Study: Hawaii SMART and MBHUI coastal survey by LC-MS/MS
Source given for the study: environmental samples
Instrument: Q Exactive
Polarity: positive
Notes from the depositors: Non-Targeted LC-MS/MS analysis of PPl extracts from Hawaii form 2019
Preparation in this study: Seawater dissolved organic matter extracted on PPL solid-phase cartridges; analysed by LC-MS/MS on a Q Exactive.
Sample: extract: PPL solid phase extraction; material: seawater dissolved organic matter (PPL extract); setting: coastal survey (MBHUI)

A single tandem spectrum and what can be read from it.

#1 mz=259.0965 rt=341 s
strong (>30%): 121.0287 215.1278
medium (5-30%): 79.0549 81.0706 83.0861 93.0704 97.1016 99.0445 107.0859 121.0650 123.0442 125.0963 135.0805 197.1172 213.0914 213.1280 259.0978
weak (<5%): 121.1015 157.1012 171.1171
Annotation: The ion is C15H15O4+.
